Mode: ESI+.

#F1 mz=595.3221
180.990 100 C4H6O6P+
99.008 71 C4H3O3+
73.065 49 C4H9O+
89.023 39 C3H5O3+
57.070 25 C4H9+
152.995 18 C3H6O5P+
162.979 15 C4H4O5P+
98.984 10 H4O4P+
237.053 9 C8H14O6P+
155.070 8 C8H11O3+
71.013 8 C3H3O2+
117.018 7 C4H5O4+
409.126 7 C16H26O10P+
447.347 6
145.086 6 C7H13O3+
59.061 6
55.055 6 C4H7+
173.081 6 C8H13O4+
283.262 5 C18H35O2+
145.122 5 C8H17O2+
81.070 5 C6H9+
95.086 5 C7H11+
181.994 3
353.065 3
278.990 3
199.000 2
465.192 2
253.048 2
Annotation?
Best ion formula, uncertain: C28H52O11P+. Estimated probability 0.65. Retention time: 5.2 min.

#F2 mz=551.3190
551.319 100 C28H48NaO9+ (precursor)
449.252 19
477.247 10 C24H38NaO8+ loss of C4H10O
283.263 6 C18H35O2+
451.267 6
64.978 3
478.252 2
95.086 2 C7H11+
71.086 2 C5H11+
57.070 2 C4H9+
161.096 2 C11H13O+
450.257 2
495.260 2 C24H40NaO9+ loss of C4H8
89.060 1 C4H9O2+
95.049 1 C6H7O+
81.070 1 C6H9+
281.184 1
452.272 1
83.086 1 C6H11+
412.325 1
59.061 1
109.101 1 C8H13+
79.054 1 C6H7+
91.054 1 C7H7+
55.995 1
53.017 1
Identity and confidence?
Best ion formula, uncertain: C28H48NaO9+. Estimated probability 0.64. Retention time: 5.2 min.

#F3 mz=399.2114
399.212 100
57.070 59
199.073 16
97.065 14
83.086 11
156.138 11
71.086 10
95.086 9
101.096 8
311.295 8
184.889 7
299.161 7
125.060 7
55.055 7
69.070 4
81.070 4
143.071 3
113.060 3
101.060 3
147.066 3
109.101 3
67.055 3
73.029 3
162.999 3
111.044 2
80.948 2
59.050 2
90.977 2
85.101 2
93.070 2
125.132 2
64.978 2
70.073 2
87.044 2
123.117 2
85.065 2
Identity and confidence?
By mass alone: 143.071 C7H11O3+, 95.086 C7H11+, 83.086 C6H11+, 81.070 C6H9+, 71.086 C5H11+, 69.070 C5H9+, 57.070 C4H9+, 55.055 C4H7+. Formula candidates: C19H31N2O7+ (score 0.10, explains 91%). Retention time: 5.2 min.

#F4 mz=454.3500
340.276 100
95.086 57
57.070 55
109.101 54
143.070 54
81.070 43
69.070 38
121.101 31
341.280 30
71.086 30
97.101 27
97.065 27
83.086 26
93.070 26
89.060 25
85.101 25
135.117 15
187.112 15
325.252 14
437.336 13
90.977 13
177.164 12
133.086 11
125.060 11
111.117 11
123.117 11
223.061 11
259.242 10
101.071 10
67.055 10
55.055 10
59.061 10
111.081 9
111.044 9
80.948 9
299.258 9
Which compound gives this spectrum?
By mass alone: 135.117 C10H15+, 123.117 C9H15+, 121.101 C9H13+, 111.117 C8H15+, 109.101 C8H13+, 101.071 C4H9N2O+, 97.101 C7H13+, 95.086 C7H11+, 93.070 C7H9+, 89.060 C4H9O2+, 85.101 C6H13+, 83.086 C6H11+, 81.070 C6H9+, 71.086 C5H11+, 69.070 C5H9+, 67.055 C5H7+, 59.061 C2H7N2+, 57.070 C4H9+, 55.055 C4H7+. Often a marker: 89.060 (polyethylene glycol unit); isomers are possible. Retention time: 5.2 min.

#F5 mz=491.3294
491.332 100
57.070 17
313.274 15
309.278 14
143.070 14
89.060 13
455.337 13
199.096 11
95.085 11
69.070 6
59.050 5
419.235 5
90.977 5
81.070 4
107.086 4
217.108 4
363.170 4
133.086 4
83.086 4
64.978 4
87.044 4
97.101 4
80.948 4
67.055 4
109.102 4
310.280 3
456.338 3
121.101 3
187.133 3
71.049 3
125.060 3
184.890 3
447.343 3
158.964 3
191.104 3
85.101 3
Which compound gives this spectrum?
By mass alone: 121.101 C9H13+, 109.102 C8H13+, 107.086 C8H11+, 97.101 C7H13+, 95.085 C7H11+, 89.060 C4H9O2+, 87.044 C4H7O2+, 85.101 C6H13+, 83.086 C6H11+, 81.070 C6H9+, 69.070 C5H9+, 67.055 C5H7+, 59.050 C3H7O+, 57.070 C4H9+. Often a marker: 89.060 (polyethylene glycol unit); isomers are possible. Retention time: 5.2 min.

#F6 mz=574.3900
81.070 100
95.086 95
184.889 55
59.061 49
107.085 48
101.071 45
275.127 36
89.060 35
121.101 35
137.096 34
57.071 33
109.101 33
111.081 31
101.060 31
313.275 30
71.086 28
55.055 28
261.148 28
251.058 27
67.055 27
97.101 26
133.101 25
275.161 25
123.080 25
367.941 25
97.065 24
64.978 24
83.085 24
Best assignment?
By mass alone: 133.101 C10H13+, 121.101 C9H13+, 109.101 C8H13+, 107.085 C8H11+, 101.071 C4H9N2O+, 97.101 C7H13+, 95.086 C7H11+, 89.060 C4H9O2+, 83.085 C6H11+, 81.070 C6H9+, 71.086 C5H11+, 67.055 C5H7+, 59.061 C2H7N2+, 57.071 C4H9+, 55.055 C4H7+. Often a marker: 89.060 (polyethylene glycol unit); isomers are possible. Retention time: 5.2 min.

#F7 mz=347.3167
89.060 100
151.097 35 C6H15O4+
71.086 29 C5H11+
57.070 28 C4H9+
90.977 21
133.086 18
85.101 16 C6H13+
87.044 3
69.070 3
107.070 3
What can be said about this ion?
Best ion formula, uncertain: C20H43O4+. Estimated probability 0.70. Retention time: 5.1 min.
Chance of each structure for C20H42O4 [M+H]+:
2-[2-(2-tetradecoxyethoxy)ethoxy]ethanol, CCCCCCCCCCCCCCOCCOCCOCCO, p=43%
none of these, p=57%

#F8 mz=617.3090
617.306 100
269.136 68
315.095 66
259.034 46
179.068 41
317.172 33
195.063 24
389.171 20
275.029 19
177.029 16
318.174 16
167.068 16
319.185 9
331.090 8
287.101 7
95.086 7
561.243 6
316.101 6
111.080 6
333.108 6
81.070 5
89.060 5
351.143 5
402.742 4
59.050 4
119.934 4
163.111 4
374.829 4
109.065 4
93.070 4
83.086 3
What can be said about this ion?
By mass alone: 95.086 C7H11+, 93.070 C7H9+, 89.060 C4H9O2+, 83.086 C6H11+, 81.070 C6H9+, 59.050 C3H7O+. Retention time: 5.2 min.

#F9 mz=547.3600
547.361 100 C30H52NaO7+ (precursor)
313.273 36 C19H37O3+
293.211 33
119.086 26 C9H11+
57.070 15 C4H9+
275.150 14 C13H23O6+
80.948 14
89.060 14
71.086 13 C5H11+
90.977 13
95.086 13 C7H11+
109.101 12 C8H13+
133.086 12
87.044 11 C4H7O2+
81.070 9 C6H9+
59.049 9 C3H7O+
64.978 8
59.061 8
95.049 8 C6H7O+
212.876 8
85.101 7 C6H13+
97.065 7 C6H9O+
97.101 7 C7H13+
173.117 7 C9H17O3+
125.096 7 C8H13O+
93.069 7 C7H9+
107.086 7 C8H11+
69.070 7 C5H9+
200.845 6
83.049 6 C5H7O+
67.055 6 C5H7+
195.821 6
104.870 6
87.897 5
57.034 5 C3H5O+
Which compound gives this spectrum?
Best ion formula, uncertain: C30H52NaO7+. The call may need more than this one scan. Estimated probability 0.58. Retention time: 5.2 min.

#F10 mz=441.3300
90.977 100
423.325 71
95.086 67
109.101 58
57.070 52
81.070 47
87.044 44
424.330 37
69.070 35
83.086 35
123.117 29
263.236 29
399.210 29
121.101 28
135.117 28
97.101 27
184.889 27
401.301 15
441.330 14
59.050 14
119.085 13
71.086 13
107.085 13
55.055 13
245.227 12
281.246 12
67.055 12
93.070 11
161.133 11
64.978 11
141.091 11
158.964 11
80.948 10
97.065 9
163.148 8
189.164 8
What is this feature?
By mass alone: 163.148 C12H19+, 161.133 C12H17+, 135.117 C10H15+, 123.117 C9H15+, 121.101 C9H13+, 119.085 C9H11+, 109.101 C8H13+, 107.085 C8H11+, 97.101 C7H13+, 95.086 C7H11+, 93.070 C7H9+, 87.044 C4H7O2+, 83.086 C6H11+, 81.070 C6H9+, 71.086 C5H11+, 69.070 C5H9+, 67.055 C5H7+, 59.050 C3H7O+, 57.070 C4H9+, 55.055 C4H7+. Retention time: 5.2 min.

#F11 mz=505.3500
505.350 100 C30H49O6+ (precursor)
463.320 39
227.128 21 C12H19O4+
464.323 20
57.070 18 C4H9+
233.115 18
125.096 10 C8H13O+
245.139 9 C12H21O5+
95.086 9 C7H11+
81.070 9 C6H9+
71.086 8 C5H11+
83.086 8 C6H11+
469.352 8
299.257 8 C18H35O3+
189.112 7 C9H17O4+
313.275 7 C19H37O3+
89.060 7
90.977 6
249.110 6
80.948 6
107.085 6 C8H11+
213.112 6 C11H17O4+
95.049 6 C6H7O+
465.331 5
481.327 5
482.328 5
109.101 5 C8H13+
97.101 5 C7H13+
184.889 4
85.101 4 C6H13+
123.117 4 C9H15+
85.065 4 C5H9O+
108.009 4
119.086 4 C9H11+
73.886 3
Which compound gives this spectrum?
Best ion formula, uncertain: C30H49O6+. A better scan would help confirm this. Estimated probability 0.54. Retention time: 5.2 min.

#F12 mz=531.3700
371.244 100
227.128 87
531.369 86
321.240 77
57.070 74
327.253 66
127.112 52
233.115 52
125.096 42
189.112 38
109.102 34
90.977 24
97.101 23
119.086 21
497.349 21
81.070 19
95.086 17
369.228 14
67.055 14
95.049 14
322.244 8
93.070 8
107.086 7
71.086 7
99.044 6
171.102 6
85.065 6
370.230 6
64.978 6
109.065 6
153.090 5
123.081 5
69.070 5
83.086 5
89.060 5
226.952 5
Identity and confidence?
By mass alone: 119.086 C9H11+, 109.102 C8H13+, 109.065 C7H9O+, 107.086 C8H11+, 97.101 C7H13+, 95.086 C7H11+, 93.070 C7H9+, 85.065 C5H9O+, 83.086 C6H11+, 81.070 C6H9+, 71.086 C5H11+, 69.070 C5H9+, 67.055 C5H7+, 57.070 C4H9+. Retention time: 5.2 min.

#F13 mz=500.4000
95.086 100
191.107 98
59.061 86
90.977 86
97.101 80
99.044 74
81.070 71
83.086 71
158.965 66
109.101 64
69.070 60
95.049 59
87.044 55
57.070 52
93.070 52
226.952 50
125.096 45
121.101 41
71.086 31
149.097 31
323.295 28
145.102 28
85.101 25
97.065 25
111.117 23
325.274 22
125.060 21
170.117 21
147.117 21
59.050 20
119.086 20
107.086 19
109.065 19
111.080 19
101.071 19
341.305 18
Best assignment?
By mass alone: 149.097 C10H13O+, 147.117 C11H15+, 145.102 C11H13+, 125.060 C7H9O2+, 121.101 C9H13+, 119.086 C9H11+, 111.117 C8H15+, 109.101 C8H13+, 107.086 C8H11+, 101.071 C4H9N2O+, 97.101 C7H13+, 95.086 C7H11+, 93.070 C7H9+, 87.044 C4H7O2+, 85.101 C6H13+, 83.086 C6H11+, 81.070 C6H9+, 71.086 C5H11+, 69.070 C5H9+, 59.061 C2H7N2+, 59.050 C3H7O+, 57.070 C4H9+. Retention time: 5.2 min.

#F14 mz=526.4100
299.258 100 C18H35O3+
193.122 51 C12H17O2+
99.044 49 C5H7O2+
89.060 35
57.070 31 C4H9+
211.133 30 C12H19O3+
97.101 26 C7H13+
95.086 25 C7H11+
101.060 24 C5H9O2+
133.101 24 C10H13+
83.086 22 C6H11+
175.112 19 C12H15O+
133.086 19
81.070 18 C6H9+
85.065 18 C5H9O+
69.070 17 C5H9+
109.101 17 C8H13+
300.261 15
93.070 15 C7H9+
113.060 14 C6H9O2+
71.086 14 C5H11+
123.117 13 C9H15+
111.117 12 C8H15+
147.117 12 C11H15+
263.237 11 C18H31O+
119.086 7 C9H11+
447.345 7 C28H47O4+ loss of C2H9NO2
59.061 7
87.044 7 C4H7O2+
129.055 7 C6H9O3+
73.029 6 C3H5O2+
85.101 6 C6H13+
179.107 6 C11H15O2+
55.055 6 C4H7+
105.070 6 C8H9+
97.065 6 C6H9O+
Identity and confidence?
Ion C30H56NO6+, likely [M+NH4]+ of C30H52O6; structure open. Estimated probability 0.88. Retention time: 5.1 min.

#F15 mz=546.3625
251.055 100 C12H11O6+
223.061 55 C11H11O5+
325.128 43
269.066 32 C12H13O7+
177.055 30 C10H9O3+
207.066 23 C11H11O4+
179.071 19 C10H11O3+
381.191 16
307.117 15
252.059 12
205.049 12 C11H9O4+
195.066 10 C10H11O4+
297.134 9 C15H21O6+
279.123 8 C15H19O5+
233.115 7
241.071 7 C11H13O6+
326.131 7
151.076 6 C9H11O2+
447.349 6
81.070 5 C6H9+
57.070 5 C4H9+
169.050 4 C8H9O4+
224.064 4
97.065 4 C6H9O+
225.076 4 C11H13O5+
270.068 4
90.977 2
107.086 2
233.044 2
109.101 2
382.193 2
Identity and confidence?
Ion C28H52NO9+, likely [M+NH4]+ of C28H48O9; structure open. Estimated probability 0.88. Retention time: 5.2 min.

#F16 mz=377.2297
57.070 100 C4H9+
156.139 90
73.029 27 C3H5O2+
100.076 12
337.104 10
151.097 10 C6H15O4+
89.060 9
157.142 9
179.092 7 C7H15O5+
71.086 6 C5H11+
58.074 4
85.101 3
133.086 3
90.977 3
184.889 3
161.081 2
Best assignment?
Best ion formula, uncertain: C22H33O5+. May be an in-source fragment. Estimated probability 0.69. Retention time: 5.2 min.

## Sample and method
Acquired on: Q Exactive
Study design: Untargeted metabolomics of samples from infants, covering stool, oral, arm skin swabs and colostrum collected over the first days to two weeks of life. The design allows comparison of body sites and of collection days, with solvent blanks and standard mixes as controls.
Run type: blank
Method: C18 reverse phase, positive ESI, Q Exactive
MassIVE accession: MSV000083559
